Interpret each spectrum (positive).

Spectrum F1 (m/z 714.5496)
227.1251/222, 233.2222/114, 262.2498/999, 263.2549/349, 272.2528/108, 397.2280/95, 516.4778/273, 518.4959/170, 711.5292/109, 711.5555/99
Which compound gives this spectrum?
Composition C40H76NO9+; not identified further. Some main peaks are unassigned, so the spectrum may be mixed. tR 10.0 min.

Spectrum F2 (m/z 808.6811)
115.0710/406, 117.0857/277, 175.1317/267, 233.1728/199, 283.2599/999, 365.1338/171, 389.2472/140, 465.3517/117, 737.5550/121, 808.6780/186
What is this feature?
Tentative composition C45H94NO10+. This scan alone may not settle the call. Some main peaks are unassigned, so the spectrum may be mixed. tR 10.0 min.

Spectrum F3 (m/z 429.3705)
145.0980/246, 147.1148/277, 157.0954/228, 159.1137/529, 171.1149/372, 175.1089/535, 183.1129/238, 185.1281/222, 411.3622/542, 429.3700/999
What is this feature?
Composition C29H49O2+; not identified further. Some main peaks are unassigned, so the spectrum may be mixed. tR 10.0 min.

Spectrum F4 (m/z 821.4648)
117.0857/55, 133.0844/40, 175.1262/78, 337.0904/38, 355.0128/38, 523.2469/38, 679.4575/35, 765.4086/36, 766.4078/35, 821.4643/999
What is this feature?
Tentative composition C42H70NaO14+. This scan alone may not settle the call. tR 10.1 min.

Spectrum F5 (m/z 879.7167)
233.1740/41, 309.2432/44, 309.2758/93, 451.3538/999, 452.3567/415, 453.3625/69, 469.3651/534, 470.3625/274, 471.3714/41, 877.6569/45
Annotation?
Tentative composition C58H96NaO4+. Likely class: Steroids and steroid derivatives. Estimated probability 0.88. tR 10.1 min.
Assigned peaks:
m/z 233.1740 C12H25O4+
m/z 309.2758 C18H38NaO2+

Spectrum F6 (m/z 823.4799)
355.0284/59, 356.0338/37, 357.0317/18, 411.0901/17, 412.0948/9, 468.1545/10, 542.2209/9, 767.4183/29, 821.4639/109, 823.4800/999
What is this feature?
Tentative composition C42H72NaO14+. This scan alone may not settle the call. Estimated probability 0.85. tR 10.1 min.
Assigned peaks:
m/z 355.0284 C14H11O11+
m/z 356.0338 C12H13NaO11+•
m/z 767.4183 C38H64NaO14+ (loss of C4H8)
m/z 823.4800 precursor

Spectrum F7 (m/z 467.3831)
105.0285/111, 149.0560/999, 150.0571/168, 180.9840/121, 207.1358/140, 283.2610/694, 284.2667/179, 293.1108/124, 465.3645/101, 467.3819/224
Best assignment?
Tentative composition C30H52NaO2+. This scan alone may not settle the call. Estimated probability 0.75. tR 10.1 min.
Assigned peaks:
m/z 149.0560 C7H10NaO2+
m/z 207.1358 C11H20NaO2+
m/z 283.2610 C18H35O2+ (loss of C12H17Na)
m/z 467.3819 precursor

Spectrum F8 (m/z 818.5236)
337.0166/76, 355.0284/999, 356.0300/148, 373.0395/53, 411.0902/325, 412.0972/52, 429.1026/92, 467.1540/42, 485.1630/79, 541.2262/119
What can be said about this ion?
Tentative composition C42H76NO14+. This ion alone may not settle the call. Estimated probability 0.84. tR 10.1 min.
Assigned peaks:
m/z 337.0166 C14H9O10+
m/z 355.0284 C14H11O11+
m/z 373.0395 C14H13O12+
m/z 411.0902 C18H19O11+
m/z 429.1026 C18H21O12+

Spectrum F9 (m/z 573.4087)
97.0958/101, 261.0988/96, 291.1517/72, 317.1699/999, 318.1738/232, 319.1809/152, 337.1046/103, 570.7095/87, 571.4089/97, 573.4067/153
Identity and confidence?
Tentative composition C33H58NaO6+. This scan alone may not settle the call. Estimated probability 0.73. tR 10.2 min.
Assigned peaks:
m/z 317.1699 C17H26NaO4+
m/z 573.4067 precursor

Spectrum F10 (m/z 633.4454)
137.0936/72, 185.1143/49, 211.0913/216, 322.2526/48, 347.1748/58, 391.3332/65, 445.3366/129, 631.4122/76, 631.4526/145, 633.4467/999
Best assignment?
Tentative composition C39H62NaO5+. This ion alone may not settle the call. tR 10.2 min.

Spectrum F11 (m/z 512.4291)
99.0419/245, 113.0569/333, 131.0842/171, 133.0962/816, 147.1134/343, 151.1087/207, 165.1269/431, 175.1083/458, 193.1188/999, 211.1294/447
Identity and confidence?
Tentative composition C30H58NO5+. This scan alone may not settle the call. Some main peaks are unassigned, so the spectrum may be mixed. tR 10.3 min.

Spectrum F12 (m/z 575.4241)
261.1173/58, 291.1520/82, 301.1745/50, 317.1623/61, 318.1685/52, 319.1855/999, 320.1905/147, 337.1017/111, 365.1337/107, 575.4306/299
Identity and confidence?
Tentative composition C33H60NaO6+. This scan alone may not settle the call. Estimated probability 0.75. tR 10.3 min.
Assigned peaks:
m/z 319.1855 C17H28NaO4+
m/z 575.4306 precursor

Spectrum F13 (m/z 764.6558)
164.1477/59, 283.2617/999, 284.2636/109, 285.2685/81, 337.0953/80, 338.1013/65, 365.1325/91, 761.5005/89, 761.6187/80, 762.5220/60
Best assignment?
Tentative composition C43H90NO9+. This scan alone may not settle the call. Estimated probability 0.72. tR 10.3 min.
Chance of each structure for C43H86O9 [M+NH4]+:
CCCCCCCCCCCCCCCC(=O)OCCOCCOCCOCCOCCOCCOCCOCCCCCCCCCCCCC: 0.34
other: 0.66
Assigned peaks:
m/z 283.2617 C18H35O2+

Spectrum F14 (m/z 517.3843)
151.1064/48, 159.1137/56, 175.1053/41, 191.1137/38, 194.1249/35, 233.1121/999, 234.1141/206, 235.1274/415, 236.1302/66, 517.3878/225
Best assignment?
Tentative composition C30H54NaO5+. This ion alone may not settle the call. Some main peaks are unassigned, so the spectrum may be mixed. tR 10.3 min.

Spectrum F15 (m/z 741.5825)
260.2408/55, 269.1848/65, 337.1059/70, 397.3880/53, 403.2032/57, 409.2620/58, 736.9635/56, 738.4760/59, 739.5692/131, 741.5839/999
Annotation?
Tentative composition C40H83N2NaO6P+. This ion alone may not settle the call. tR 10.4 min.

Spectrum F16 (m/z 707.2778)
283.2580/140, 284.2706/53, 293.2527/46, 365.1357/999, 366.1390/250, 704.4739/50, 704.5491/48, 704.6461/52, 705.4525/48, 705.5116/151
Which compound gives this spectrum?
Tentative composition C40H44NaO10+. This scan alone may not settle the call. Estimated probability 0.77. tR 10.4 min.

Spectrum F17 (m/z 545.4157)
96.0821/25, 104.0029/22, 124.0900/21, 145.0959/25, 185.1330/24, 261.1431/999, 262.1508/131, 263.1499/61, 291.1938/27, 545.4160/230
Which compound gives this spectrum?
Tentative composition C32H58NaO5+. This scan alone may not settle the call. Some main peaks are unassigned, so the spectrum may be mixed. tR 10.4 min.

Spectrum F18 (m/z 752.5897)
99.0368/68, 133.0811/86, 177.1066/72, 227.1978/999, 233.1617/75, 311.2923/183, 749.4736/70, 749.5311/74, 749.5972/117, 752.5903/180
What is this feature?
Tentative composition C40H82NO11+. This scan alone may not settle the call. Some main peaks are unassigned, so the spectrum may be mixed. tR 10.5 min.

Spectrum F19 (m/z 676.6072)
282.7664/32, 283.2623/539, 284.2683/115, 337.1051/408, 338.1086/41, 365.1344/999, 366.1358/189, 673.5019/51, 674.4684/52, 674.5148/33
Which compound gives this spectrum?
Tentative composition C39H82NO7+. tR 10.5 min.

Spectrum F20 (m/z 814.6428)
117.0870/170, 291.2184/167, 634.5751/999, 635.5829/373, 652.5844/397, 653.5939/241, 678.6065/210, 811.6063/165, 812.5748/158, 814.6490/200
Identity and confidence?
A weak lead: HexCer 40:2;O4, C46H87NO10, [M+H]+. This scan alone may not settle the call. Estimated probability 0.69. tR 10.5 min.
Assigned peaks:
m/z 291.2184 C18H29NO2+•
m/z 634.5751 C40H76NO4+ (loss of C6H12O6)
m/z 652.5844 C40H78NO5+ (loss of C6H10O5)

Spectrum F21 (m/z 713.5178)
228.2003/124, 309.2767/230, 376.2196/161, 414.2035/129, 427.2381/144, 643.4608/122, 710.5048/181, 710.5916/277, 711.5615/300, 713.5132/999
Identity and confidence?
Tentative composition C38H74NaO10+. This ion alone may not settle the call. tR 10.6 min.

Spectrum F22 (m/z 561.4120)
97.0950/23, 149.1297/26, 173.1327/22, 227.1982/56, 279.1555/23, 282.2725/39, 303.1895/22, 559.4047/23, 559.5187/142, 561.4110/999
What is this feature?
Tentative composition C34H57O6+. This scan alone may not settle the call. tR 10.6 min.

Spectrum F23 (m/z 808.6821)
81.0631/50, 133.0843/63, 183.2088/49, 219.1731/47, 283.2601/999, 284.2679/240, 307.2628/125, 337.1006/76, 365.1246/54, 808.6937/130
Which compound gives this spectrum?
Tentative composition C45H94NO10+. This scan alone may not settle the call. Some main peaks are unassigned, so the spectrum may be mixed. tR 10.6 min.

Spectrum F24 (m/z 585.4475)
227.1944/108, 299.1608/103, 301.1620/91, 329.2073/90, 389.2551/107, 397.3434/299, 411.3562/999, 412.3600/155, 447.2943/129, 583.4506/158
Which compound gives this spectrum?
Tentative composition C37H61O5+. This scan alone may not settle the call. Some main peaks are unassigned, so the spectrum may be mixed. tR 10.6 min.

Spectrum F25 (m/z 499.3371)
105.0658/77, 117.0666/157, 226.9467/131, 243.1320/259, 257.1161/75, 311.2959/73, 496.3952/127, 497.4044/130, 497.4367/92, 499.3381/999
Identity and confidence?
Tentative composition C29H48NaO5+. This ion alone may not settle the call. tR 10.7 min.

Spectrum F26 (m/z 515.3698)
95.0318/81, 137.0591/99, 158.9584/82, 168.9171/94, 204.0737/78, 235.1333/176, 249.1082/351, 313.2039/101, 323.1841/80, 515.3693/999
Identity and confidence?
Tentative composition C30H52NaO5+. This scan alone may not settle the call. Estimated probability 0.67. tR 10.7 min.
Chance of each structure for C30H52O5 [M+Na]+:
2-[2-(2-phenylmethoxypropoxy)propoxy]propyl tetradecanoate, CCCCCCCCCCCCCC(=O)OCC(C)OCC(C)OCC(C)OCc1ccccc1: 0.08
CCCCCCCCCCCCCC(=O)OC1CCC2(CO2)C(C2(C)OC2CC=C(C)C)C1OC (in silico): 0.08
other: 0.84
Assigned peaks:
m/z 137.0591 C8H9O2+
m/z 235.1333 C14H19O3+
m/z 249.1082 C12H18NaO4+
m/z 323.1841 C18H27O5+ (loss of C12H25Na)
m/z 515.3693 precursor

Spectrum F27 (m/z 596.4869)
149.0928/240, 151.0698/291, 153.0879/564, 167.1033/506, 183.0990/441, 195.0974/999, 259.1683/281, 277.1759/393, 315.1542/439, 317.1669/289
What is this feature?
Composition C35H66NO6+; not identified further. This scan alone may not settle the call. Some main peaks are unassigned, so the spectrum may be mixed. tR 10.7 min.

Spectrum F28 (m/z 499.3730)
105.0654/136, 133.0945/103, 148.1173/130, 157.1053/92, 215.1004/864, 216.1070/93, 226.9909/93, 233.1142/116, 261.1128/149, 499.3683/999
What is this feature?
Fragments with one fitting formula: 105.0654 C3H9N2O2+. tR 10.7 min.

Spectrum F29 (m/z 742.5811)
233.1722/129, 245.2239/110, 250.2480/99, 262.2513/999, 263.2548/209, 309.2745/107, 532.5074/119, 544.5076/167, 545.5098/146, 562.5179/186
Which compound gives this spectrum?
Likely formula C42H79NO9 ([M+H]+, ion C42H80NO9+). Likely class: Sphingolipids. Estimated probability 0.96. tR 10.8 min.
Assigned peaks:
m/z 262.2513 C18H32N+
m/z 532.5074 C35H66NO2+
m/z 544.5076 C36H66NO2+ (loss of C6H14O7)
m/z 545.5098 C33H69O5+ (loss of C9H11NO4)
m/z 562.5179 C36H68NO3+ (loss of C6H12O6)

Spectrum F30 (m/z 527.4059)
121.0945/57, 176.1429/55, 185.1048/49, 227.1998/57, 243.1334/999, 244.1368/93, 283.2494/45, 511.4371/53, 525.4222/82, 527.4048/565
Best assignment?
Tentative composition C32H56NaO4+. This ion alone may not settle the call. tR 10.8 min.

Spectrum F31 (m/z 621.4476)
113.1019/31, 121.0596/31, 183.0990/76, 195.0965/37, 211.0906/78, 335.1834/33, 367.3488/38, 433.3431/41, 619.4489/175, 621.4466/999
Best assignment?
Tentative composition C38H62NaO5+. This ion alone may not settle the call. tR 10.9 min.

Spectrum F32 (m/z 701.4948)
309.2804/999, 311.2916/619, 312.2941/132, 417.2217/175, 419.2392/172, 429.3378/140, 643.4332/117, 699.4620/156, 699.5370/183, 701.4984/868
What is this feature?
Tentative composition C42H69O8+. This scan alone may not settle the call. tR 10.9 min.

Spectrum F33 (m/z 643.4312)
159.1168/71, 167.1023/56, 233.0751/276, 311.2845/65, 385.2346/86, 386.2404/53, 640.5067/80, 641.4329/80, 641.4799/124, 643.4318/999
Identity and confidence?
Fragments with one fitting formula: 159.1168 C12H15+. tR 10.9 min.

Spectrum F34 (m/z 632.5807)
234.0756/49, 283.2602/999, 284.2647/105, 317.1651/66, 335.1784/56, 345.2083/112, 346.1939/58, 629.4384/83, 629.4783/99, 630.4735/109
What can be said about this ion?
Likely formula C37H74O6 ([M+NH4]+, ion C37H78NO6+). Some main peaks are unassigned, so the spectrum may be mixed. tR 10.9 min.

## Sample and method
Source: Homo sapiens
Instrument: maXis
Study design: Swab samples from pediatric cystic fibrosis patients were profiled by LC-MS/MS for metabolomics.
Clinical group: pediatric cystic fibrosis
Method: maXis LC-MS/MS
Dataset: Pediatric CF samples
Keywords: Cystic fibrosis, pediatric
Accession: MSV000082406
